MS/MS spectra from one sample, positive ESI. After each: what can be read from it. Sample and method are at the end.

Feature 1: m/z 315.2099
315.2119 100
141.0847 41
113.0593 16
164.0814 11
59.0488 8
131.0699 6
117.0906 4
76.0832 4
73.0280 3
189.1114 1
Small ions: 117.0906 C6H13O2+, 113.0593 C6H9O2+, 73.0280 C3H5O2+, 59.0488 C3H7O+. Retention 0.7 min.

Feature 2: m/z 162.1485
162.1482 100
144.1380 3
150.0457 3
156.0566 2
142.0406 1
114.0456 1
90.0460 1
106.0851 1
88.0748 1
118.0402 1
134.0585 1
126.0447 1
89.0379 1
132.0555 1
Mass differences fit H2O to 144.1380, C4H8 to 106.0851. Peaks explained: 144.1380 C8H18NO+, 106.0851 C4H12NO2+, 88.0748 C4H10NO+. Likely formula C8H19NO2 ([M+H]+, ion C8H20NO2+). Retention 0.9 min.

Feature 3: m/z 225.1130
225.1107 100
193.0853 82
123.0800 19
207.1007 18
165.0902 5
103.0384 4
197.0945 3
Mass differences fit CH4O to 193.0853. Small ions: 123.0800 C8H11O+, 103.0384 C4H7O3+. Retention 1.0 min.

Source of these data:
Source given for the study: environmental samples
Mass spectrometer: Q Exactive
Sample metadata: material: deep seawater dissolved organic matter; setting: GOSHIP cruise, Pacific, deep water (>500 m)
Data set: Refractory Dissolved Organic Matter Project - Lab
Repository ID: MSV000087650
